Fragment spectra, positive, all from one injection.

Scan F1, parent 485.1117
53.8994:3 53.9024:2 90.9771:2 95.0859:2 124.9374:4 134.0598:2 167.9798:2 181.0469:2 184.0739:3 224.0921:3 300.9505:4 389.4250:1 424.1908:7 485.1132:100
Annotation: By mass alone: 95.0859 C7H11+. Observed at 8.9 min. Energy setting: 40.

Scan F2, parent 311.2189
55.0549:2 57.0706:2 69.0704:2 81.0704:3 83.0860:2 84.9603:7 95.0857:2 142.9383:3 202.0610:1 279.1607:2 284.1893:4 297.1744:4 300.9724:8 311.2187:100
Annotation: By mass alone: 95.0857 C7H11+, 83.0860 C6H11+, 81.0704 C6H9+, 69.0704 C5H9+, 57.0706 C4H9+, 55.0549 C4H7+. Observed at 8.8 min. Energy setting: 40.

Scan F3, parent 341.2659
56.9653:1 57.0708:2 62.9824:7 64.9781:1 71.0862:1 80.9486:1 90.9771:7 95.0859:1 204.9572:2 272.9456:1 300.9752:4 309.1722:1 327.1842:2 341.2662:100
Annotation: By mass alone: 95.0859 C7H11+, 71.0862 C5H11+, 57.0708 C4H9+. Observed at 8.8 min. Energy setting: 40.

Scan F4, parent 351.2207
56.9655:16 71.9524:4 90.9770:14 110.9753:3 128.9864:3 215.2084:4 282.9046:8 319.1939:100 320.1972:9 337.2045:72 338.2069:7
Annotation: Formula candidates: C17H35O5S+ (50% of fragment height). Observed at 8.9 min. Energy setting: 40.

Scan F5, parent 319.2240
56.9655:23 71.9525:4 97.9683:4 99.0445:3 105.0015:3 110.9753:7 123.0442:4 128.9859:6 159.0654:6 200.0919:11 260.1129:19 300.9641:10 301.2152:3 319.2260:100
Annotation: Ion formula probably C18H32NaO3+. May be an in-source fragment. Observed at 8.8 min. Energy setting: 40.

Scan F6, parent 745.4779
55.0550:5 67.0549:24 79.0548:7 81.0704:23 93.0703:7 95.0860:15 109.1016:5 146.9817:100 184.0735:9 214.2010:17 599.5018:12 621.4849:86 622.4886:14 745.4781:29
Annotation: Formula candidates: C41H71NaO8P+ (94% of fragment height). By mass alone: 109.1016 C8H13+, 95.0860 C7H11+, 93.0703 C7H9+, 81.0704 C6H9+, 79.0548 C6H7+, 67.0549 C5H7+, 55.0550 C4H7+. Observed at 8.8 min. Energy setting: 40.

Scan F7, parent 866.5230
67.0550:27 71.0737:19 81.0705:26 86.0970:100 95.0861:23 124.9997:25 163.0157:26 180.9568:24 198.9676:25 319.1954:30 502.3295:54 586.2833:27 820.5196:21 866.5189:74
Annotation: Losses from the precursor: CH2O2 to 820.5196. By mass alone: 95.0861 C7H11+, 86.0970 C5H12N+, 81.0705 C6H9+, 67.0550 C5H7+. Observed at 8.9 min. Energy setting: 40.

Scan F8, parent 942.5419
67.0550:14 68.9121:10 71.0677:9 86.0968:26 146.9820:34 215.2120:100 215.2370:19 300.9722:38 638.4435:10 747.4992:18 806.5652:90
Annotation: By mass alone: 86.0968 C5H12N+, 67.0550 C5H7+. Possible markers: 86.0968 (leucine or isoleucine immonium). Observed at 8.9 min. Energy setting: 40.

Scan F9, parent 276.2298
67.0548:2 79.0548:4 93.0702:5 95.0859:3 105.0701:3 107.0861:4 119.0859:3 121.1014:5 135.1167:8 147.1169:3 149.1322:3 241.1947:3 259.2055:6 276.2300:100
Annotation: Tentatively the lipid FA 16:1 amide (C16H31NO, [M+Na]+). Another ion of the same compound would help confirm this. Estimated probability 0.70. Observed at 8.9 min. Energy setting: 40.
Peak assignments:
67.0548: C5H7+
79.0548: C6H7+
93.0702: C7H9+
95.0859: C7H11+
105.0701: C8H9+
107.0861: C8H11+
119.0859: C9H11+
121.1014: C9H13+
135.1167: C10H15+
147.1169: C11H15+
149.1322: C11H17+
276.2300: C16H31NNaO+ precursor

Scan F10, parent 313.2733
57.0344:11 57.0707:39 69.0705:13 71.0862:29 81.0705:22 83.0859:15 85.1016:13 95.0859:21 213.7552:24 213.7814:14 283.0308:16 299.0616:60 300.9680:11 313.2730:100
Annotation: Ion formula C19H37O3+; adduct and structure open. Class: Glycerolipids. Estimated probability 1.00. Observed at 8.8 min. Energy setting: 40.
Peak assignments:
57.0344: C3H5O+
57.0707: C4H9+
69.0705: C5H9+
71.0862: C5H11+
81.0705: C6H9+
83.0859: C6H11+
85.1016: C6H13+
95.0859: C7H11+
313.2730: C19H37O3+ precursor

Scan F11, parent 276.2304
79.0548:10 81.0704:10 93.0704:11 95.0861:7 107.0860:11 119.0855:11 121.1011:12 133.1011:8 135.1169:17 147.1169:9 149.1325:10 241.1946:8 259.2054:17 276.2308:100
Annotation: Losses from the precursor: NH3 to 259.2054, H2O + NH3 to 241.1946. By mass alone: 149.1325 C11H17+, 147.1169 C11H15+, 135.1169 C10H15+, 133.1011 C10H13+, 121.1011 C9H13+, 119.0855 C9H11+, 95.0861 C7H11+, 81.0704 C6H9+. Observed at 8.9 min. Energy setting: 40.

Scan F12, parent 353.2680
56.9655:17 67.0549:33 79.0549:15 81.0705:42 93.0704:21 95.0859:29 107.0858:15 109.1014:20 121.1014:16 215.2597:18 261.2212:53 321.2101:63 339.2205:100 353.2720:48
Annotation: Ion formula probably C21H37O4+. Estimated probability 0.88. Observed at 8.8 min. Energy setting: 40.
Peak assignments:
67.0549: C5H7+
79.0549: C6H7+
81.0705: C6H9+
93.0704: C7H9+
95.0859: C7H11+
107.0858: C8H11+
109.1014: C8H13+
121.1014: C9H13+
261.2212: C18H29O+
353.2720: C21H37O4+ precursor

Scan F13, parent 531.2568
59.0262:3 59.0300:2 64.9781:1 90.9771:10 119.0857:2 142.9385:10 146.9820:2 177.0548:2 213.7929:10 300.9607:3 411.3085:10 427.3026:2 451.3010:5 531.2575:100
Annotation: Losses from the precursor: SO3 to 451.3010. By mass alone: 119.0857 C9H11+. Observed at 8.9 min. Energy setting: 40.

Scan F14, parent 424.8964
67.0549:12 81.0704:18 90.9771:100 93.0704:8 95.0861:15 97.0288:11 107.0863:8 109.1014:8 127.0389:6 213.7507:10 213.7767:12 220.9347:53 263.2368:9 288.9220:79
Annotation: By mass alone: 109.1014 C8H13+, 107.0863 C8H11+, 97.0288 C5H5O2+, 95.0861 C7H11+, 93.0704 C7H9+, 81.0704 C6H9+, 67.0549 C5H7+. The spectrum may be mixed. Observed at 8.8 min. Energy setting: 40.

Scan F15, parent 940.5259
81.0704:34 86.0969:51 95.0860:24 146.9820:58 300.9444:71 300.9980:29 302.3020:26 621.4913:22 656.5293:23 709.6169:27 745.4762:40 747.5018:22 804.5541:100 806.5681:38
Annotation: By mass alone: 95.0860 C7H11+, 86.0969 C5H12N+, 81.0704 C6H9+. Possible markers: 86.0969 (leucine or isoleucine immonium). Observed at 8.9 min. Energy setting: 40.

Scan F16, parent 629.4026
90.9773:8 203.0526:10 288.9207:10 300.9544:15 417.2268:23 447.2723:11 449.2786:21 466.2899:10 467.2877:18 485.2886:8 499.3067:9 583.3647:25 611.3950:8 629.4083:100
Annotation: Losses from the precursor: H2O to 611.3950. The spectrum may be mixed. Observed at 8.8 min. Energy setting: 40.

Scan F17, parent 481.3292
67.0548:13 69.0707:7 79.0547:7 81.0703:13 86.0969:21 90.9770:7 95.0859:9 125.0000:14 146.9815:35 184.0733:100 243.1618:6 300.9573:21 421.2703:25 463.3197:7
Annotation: By mass alone: 95.0859 C7H11+, 86.0969 C5H12N+, 81.0703 C6H9+, 79.0547 C6H7+, 69.0707 C5H9+, 67.0548 C5H7+. The spectrum may be mixed. Observed at 8.9 min. Energy setting: 40.

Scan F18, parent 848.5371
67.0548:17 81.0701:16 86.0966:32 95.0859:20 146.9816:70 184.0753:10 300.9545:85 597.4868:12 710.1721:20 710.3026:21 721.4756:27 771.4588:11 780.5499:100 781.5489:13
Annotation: By mass alone: 95.0859 C7H11+, 86.0966 C5H12N+, 81.0701 C6H9+, 67.0548 C5H7+. Observed at 8.9 min. Energy setting: 40.

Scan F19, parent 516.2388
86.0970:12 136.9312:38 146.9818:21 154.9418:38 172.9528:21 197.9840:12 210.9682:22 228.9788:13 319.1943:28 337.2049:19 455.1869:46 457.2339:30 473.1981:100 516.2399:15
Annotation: By mass alone: 86.0970 C5H12N+. Observed at 8.8 min. Energy setting: 40.

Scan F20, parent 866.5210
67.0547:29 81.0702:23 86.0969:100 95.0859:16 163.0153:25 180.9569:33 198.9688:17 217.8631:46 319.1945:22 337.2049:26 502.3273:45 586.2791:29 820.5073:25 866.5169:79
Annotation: By mass alone: 95.0859 C7H11+, 86.0969 C5H12N+, 81.0702 C6H9+, 67.0547 C5H7+. Observed at 8.8 min. Energy setting: 40.

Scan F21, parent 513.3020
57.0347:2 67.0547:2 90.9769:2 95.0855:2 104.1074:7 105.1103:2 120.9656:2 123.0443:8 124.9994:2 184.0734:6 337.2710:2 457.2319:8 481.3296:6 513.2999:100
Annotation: Losses from the precursor: C6H8O6 to 337.2710. By mass alone: 123.0443 C7H7O2+, 104.1074 C5H14NO+, 95.0855 C7H11+, 67.0547 C5H7+. Possible markers: 104.1074 (choline). Observed at 8.8 min. Energy setting: 40.

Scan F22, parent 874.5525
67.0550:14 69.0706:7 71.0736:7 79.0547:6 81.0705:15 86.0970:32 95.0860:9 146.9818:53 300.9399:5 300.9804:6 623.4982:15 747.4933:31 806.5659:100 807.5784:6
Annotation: By mass alone: 95.0860 C7H11+, 86.0970 C5H12N+, 81.0705 C6H9+, 79.0547 C6H7+, 69.0706 C5H9+, 67.0550 C5H7+. Possible markers: 86.0970 (leucine or isoleucine immonium). Observed at 8.9 min. Energy setting: 40.

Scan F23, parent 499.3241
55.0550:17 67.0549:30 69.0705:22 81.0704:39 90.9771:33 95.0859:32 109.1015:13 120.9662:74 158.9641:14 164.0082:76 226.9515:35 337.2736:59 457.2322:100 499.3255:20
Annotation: Losses from the precursor: C6H10O5 to 337.2736. By mass alone: 109.1015 C8H13+, 95.0859 C7H11+, 81.0704 C6H9+, 69.0705 C5H9+, 67.0549 C5H7+, 55.0550 C4H7+. The spectrum may be mixed. Observed at 8.8 min. Energy setting: 40.

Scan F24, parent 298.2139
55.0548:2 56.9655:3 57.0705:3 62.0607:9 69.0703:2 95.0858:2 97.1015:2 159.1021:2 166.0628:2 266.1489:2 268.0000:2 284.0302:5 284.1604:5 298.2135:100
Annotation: Ion formula C18H29NNaO+; adduct and structure open. Another ion of the same compound would help confirm this. Observed at 8.9 min. Energy setting: 40.

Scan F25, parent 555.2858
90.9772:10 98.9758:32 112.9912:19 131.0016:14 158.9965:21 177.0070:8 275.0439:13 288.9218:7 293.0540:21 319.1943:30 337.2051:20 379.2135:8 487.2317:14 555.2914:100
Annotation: Not annotated. Observed at 8.8 min. Energy setting: 40.

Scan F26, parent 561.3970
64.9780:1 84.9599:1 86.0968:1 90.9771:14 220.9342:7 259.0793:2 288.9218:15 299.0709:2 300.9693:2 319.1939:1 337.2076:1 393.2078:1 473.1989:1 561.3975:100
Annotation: By mass alone: 86.0968 C5H12N+. Observed at 8.8 min. Energy setting: 40.

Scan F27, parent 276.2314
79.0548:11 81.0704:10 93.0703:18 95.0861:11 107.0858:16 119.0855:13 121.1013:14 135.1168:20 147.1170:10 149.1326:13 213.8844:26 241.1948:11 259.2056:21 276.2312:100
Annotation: Losses from the precursor: NH3 to 259.2056, H2O + NH3 to 241.1948. By mass alone: 149.1326 C11H17+, 147.1170 C11H15+, 135.1168 C10H15+, 121.1013 C9H13+, 119.0855 C9H11+, 107.0858 C8H11+, 95.0861 C7H11+, 93.0703 C7H9+, 81.0704 C6H9+, 79.0548 C6H7+. Observed at 8.9 min. Energy setting: 40.

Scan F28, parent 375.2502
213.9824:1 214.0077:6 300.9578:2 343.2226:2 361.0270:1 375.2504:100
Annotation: Ion formula probably C21H36NaO4+. May be an in-source fragment. Observed at 8.9 min. Energy setting: 40.

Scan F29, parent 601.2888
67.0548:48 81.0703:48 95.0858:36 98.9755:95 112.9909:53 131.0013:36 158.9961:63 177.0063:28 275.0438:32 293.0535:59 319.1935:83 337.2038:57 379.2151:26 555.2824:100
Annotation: Formula candidates: C33H43F2N2O4S+ (93% of fragment height). By mass alone: 95.0858 C7H11+, 81.0703 C6H9+, 67.0548 C5H7+. Observed at 8.8 min. Energy setting: 40.

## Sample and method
Organism or sample type: Triticum aestivum
MS platform: Thermo Q Exactive HF-X Orbitrap
Extract: 80% methanol
Strain: Zhoumai 22
Material: grain
Method: positive polarity, C18
Sample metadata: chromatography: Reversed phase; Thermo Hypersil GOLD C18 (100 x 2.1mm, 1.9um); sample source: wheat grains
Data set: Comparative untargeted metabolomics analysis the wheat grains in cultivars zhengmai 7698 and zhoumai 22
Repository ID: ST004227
